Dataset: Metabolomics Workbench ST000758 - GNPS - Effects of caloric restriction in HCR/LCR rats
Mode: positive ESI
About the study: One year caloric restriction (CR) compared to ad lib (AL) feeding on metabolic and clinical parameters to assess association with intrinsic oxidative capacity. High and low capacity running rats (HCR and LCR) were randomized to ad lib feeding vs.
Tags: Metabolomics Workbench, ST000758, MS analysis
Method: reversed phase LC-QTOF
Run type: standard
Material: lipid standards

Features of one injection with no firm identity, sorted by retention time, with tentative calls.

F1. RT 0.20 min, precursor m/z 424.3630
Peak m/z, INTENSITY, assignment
89.061, 0.13, 
130.935, 0.11, 
133.086, 0.25, 
149.023, 0.37, 
167.034, 0.10, 
215.954, 0.10, 
239.149, 1.00, C10H23O6+
256.965, 0.08, 
279.158, 0.08, 
344.220, 0.11, 
371.299, 0.11, 
407.281, 0.12, 
407.335, 0.63, C22H47O6+ loss of NH3
424.362, 0.80, C22H50NO6+ (precursor)
[M+NH4]+ of C22H46O6; a weak lead is Laureth-5, CCCCCCCCCCCCOCCOCCOCCOCCOCCO or something close to it. A better scan would help confirm this.
Chance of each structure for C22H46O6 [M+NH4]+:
- Laureth-5, CCCCCCCCCCCCOCCOCCOCCOCCOCCO: 0.62
- other: 0.38

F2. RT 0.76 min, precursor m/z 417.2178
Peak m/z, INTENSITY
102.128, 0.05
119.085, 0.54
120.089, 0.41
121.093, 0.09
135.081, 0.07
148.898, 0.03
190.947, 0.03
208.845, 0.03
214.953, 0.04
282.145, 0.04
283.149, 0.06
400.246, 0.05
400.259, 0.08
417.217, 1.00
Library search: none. Formula candidates: C26H29N2O3+ 0.59. If right, neutral C26H28N2O3, [M+H]+. Under C26H29N2O3+: fragment formulas: 283.149 C22H19+, 135.081 C9H11O+, 119.085 C9H11+, 102.128 C6H16N+.

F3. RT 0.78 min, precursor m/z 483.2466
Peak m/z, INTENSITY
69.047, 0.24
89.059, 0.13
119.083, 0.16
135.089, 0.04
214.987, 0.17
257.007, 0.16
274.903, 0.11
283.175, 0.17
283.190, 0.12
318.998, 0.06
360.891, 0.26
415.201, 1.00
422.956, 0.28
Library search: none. Formula candidates: C23H41NaO7P+ 0.33. Small ions: 89.059 C4H9O2+.

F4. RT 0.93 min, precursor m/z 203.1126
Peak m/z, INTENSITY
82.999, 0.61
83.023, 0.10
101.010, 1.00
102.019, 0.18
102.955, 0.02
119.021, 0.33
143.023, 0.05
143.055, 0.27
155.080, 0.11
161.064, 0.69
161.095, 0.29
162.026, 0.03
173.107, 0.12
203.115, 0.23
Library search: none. Formula: undetermined. Small ions: 102.019 C3H4NO3+.

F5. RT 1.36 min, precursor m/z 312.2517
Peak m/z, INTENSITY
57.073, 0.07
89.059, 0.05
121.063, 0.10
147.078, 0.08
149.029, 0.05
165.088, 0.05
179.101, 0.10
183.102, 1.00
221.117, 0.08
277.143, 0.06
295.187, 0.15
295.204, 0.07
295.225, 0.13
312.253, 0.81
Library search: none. Formula candidates: C18H34NO3+ 0.10. Neutral losses: NH3 to 295.225. Small ions: 89.059 C4H9O2+.

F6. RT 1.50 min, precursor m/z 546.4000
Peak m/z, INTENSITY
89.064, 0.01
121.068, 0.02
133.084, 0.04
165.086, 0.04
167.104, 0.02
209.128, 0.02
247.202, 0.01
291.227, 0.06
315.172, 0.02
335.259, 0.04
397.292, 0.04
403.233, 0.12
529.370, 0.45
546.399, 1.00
Ion formula probably C29H56NO8+. A better scan would help confirm this.

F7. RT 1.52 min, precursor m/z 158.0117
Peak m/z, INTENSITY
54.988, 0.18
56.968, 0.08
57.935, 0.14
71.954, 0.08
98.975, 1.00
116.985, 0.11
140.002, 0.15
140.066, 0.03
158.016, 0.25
Likely inorganic or metal-containing ion.

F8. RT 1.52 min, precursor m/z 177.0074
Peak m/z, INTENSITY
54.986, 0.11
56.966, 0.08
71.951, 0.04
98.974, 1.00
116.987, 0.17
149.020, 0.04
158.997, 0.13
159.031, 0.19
Likely metal adduct ion.

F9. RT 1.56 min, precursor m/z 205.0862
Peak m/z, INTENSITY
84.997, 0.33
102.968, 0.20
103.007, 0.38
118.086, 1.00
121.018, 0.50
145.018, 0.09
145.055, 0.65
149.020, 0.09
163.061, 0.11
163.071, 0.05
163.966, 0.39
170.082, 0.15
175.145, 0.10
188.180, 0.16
Ion formula probably C12H13O3+. This spectrum alone may not be enough to confirm it. Much of the strong signal is not assigned to this ion.

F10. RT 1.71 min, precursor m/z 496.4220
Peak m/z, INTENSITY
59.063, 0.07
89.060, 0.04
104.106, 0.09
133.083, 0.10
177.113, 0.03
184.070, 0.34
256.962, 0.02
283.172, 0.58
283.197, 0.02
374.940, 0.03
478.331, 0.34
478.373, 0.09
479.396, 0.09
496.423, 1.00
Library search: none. Formula: undetermined. Neutral losses: NH3 to 479.396. Small ions: 89.060 C4H9O2+.

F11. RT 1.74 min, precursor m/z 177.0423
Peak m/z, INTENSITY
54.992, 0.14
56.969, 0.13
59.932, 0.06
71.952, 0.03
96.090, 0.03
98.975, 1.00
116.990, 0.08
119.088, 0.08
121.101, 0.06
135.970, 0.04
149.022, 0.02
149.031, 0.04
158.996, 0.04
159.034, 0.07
Likely metal adduct ion.

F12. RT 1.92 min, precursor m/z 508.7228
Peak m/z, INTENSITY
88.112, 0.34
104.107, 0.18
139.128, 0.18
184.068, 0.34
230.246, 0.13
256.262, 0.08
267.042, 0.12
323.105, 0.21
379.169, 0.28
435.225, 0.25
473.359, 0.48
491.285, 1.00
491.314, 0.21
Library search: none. Formula: undetermined. Small ions: 104.107 C5H14NO+, 88.112 C5H14N+. Often a marker: 104.107 (choline); isomers are possible.

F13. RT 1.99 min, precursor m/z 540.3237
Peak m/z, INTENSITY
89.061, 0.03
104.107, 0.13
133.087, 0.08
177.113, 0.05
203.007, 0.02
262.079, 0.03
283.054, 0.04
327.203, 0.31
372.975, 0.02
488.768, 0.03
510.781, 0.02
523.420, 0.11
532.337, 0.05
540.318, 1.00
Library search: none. Formula: undetermined. Small ions: 133.087 C6H13O3+, 104.107 C5H14NO+. Often a marker: 133.087 (polyethylene glycol unit), 104.107 (choline); isomers are possible.

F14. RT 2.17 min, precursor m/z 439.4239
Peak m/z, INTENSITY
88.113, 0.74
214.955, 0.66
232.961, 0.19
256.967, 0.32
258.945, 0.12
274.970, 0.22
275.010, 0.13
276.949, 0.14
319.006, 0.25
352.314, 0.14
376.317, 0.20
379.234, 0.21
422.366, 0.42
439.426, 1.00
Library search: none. Formula: undetermined. Small ions: 88.113 C5H14N+.

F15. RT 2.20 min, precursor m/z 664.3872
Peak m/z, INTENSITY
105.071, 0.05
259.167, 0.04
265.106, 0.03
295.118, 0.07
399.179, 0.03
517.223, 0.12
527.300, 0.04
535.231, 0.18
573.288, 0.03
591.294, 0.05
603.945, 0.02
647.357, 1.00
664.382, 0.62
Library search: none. Formula: undetermined. Small ions: 105.071 C8H9+.

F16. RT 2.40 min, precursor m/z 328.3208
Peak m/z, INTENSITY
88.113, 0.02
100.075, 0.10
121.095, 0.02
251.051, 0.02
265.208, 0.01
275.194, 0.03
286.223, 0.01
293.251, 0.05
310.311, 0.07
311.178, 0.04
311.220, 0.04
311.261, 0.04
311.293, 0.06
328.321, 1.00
The ion is C20H42NO2+.

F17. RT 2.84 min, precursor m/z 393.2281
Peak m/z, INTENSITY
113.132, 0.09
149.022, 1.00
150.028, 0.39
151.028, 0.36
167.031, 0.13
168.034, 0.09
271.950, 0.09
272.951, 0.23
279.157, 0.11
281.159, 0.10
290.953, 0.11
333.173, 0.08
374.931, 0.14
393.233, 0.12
Ion formula probably C22H33O6+. A better scan would help confirm this.

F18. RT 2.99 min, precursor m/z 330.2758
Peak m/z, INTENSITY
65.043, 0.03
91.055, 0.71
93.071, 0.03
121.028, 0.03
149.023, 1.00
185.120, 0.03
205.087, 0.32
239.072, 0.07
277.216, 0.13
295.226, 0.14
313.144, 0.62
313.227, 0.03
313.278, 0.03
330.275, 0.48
The ion is C20H37NNaO+. This ion alone may not settle the call.

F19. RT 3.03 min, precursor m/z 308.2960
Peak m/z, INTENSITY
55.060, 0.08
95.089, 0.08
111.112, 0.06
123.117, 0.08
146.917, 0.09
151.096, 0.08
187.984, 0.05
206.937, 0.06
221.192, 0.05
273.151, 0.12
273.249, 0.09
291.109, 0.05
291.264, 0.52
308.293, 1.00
Ion formula probably C20H38NO+.

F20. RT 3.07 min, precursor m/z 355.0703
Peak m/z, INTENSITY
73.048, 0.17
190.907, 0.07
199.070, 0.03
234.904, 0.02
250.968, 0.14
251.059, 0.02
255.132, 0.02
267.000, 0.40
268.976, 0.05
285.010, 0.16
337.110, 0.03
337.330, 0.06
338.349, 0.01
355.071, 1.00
Likely siloxane background ion.

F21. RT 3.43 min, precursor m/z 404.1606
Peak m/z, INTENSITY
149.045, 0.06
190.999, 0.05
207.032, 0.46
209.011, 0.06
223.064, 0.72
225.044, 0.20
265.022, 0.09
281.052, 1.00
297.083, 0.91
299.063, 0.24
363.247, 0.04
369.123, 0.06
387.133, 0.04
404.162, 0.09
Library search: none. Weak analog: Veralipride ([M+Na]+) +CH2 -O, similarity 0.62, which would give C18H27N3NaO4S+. Formula: undetermined.

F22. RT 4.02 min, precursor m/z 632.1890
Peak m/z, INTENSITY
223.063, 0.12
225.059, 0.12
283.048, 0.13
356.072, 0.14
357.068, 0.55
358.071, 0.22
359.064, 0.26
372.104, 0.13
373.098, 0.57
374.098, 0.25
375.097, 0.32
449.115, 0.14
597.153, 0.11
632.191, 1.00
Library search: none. Formula: undetermined. Neutral losses: H2O + NH3 to 597.153.

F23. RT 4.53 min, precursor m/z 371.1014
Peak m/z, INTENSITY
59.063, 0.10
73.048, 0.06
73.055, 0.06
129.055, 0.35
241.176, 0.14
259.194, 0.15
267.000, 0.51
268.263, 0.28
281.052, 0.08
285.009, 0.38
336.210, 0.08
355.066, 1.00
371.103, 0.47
Likely siloxane background ion.

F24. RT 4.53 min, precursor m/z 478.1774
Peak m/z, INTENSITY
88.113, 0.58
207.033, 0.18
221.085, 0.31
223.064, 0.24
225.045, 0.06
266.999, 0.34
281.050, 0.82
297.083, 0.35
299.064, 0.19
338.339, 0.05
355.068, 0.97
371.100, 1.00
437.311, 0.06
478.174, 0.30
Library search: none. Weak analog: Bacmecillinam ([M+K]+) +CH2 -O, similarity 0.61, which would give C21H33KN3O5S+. Formula: undetermined. Small ions: 88.113 C5H14N+.

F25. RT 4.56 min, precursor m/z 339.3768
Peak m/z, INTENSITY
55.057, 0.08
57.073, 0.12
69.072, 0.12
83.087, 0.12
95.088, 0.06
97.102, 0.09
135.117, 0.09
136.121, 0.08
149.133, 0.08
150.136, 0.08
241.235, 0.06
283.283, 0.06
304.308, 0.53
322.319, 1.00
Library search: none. Formula: undetermined. Small ions: 135.117 C10H15+, 97.102 C7H13+.

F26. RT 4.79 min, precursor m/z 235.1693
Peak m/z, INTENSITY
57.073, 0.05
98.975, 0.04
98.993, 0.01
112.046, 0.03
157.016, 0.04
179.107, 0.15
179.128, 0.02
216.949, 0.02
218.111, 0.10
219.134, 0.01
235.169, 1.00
C15H23O2+; most likely C15H22O2 as [M+H]+. No structure assigned.

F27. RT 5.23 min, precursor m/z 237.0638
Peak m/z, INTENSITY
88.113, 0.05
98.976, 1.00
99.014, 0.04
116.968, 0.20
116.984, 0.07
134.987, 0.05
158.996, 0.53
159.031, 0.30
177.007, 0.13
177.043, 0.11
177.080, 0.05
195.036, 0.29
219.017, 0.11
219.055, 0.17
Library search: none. Formula: undetermined. Neutral losses: C2H4O2 to 177.043. Small ions: 88.113 C5H14N+.

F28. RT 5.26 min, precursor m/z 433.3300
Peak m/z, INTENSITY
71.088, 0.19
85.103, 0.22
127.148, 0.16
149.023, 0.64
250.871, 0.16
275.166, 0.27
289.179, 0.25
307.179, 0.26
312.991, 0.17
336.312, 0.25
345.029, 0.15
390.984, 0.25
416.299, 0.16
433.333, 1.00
The ion is C27H45O4+.

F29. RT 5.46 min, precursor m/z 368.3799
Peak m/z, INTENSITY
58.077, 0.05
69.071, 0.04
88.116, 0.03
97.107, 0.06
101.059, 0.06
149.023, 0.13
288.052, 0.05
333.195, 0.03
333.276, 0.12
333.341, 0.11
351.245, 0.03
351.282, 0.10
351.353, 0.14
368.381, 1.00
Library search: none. Formula: undetermined. Neutral losses: NH3 to 351.353. Small ions: 69.071 C5H9+.
